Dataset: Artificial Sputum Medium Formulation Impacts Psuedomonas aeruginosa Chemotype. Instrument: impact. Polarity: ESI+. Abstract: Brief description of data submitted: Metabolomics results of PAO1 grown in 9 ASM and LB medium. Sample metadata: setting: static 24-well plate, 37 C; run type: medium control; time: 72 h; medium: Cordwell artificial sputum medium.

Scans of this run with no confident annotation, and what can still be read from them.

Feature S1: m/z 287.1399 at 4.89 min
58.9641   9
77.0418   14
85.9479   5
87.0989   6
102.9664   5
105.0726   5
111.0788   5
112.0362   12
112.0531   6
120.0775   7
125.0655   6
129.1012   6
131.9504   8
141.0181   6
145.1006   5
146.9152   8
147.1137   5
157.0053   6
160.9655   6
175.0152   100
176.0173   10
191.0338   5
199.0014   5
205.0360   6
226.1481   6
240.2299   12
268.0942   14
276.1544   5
Tentative composition C14H24O4P+.
Structure candidates for C14H23O4P [M+H]+, most likely first: dibutyl phenyl phosphate, CCCCOP(=O)(OCCCC)Oc1ccccc1 14% | other 86%
Annotated peaks: 145.1006: C11H13+ | 157.0053: C6H6O3P+ | 175.0152: C6H8O4P+

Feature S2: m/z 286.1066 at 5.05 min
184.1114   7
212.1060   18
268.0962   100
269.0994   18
Likely Coumarin 343, O=C(O)c1cc2cc3c4c(c2oc1=O)CCCN4CCC3 (C16H15NO4, [M+H]+). Class: Coumarins and derivatives.
Structure candidates for C16H15NO4 [M+H]+, most likely first: Coumarin 343, O=C(O)c1cc2cc3c4c(c2oc1=O)CCCN4CCC3 82% | other 18%
Annotated peaks: 184.1114: C13H14N+ | 212.1060: C14H14NO+ | 268.0962: C16H14NO3+

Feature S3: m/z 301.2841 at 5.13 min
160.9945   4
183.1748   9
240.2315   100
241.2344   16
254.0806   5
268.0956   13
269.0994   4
Likely formula C17H36N2O2 ([M+H]+, ion C17H37N2O2+). A better scan would help confirm this.
Structure candidates, most likely first: lauramidopropyl dimethylamine oxide, CCCCCCCCCCCC(=O)NCCC[N+](C)(C)[O-] as [M+H]+ 30% | 3-(dodecanoylamino)propyl-hydroxy-dimethylazanium, CCCCCCCCCCCC(=O)NCCC[N+](C)(C)O as [M]+ 4% | other 66%
Annotated peaks: 183.1748: C12H23O+ | 240.2315: C15H30NO+
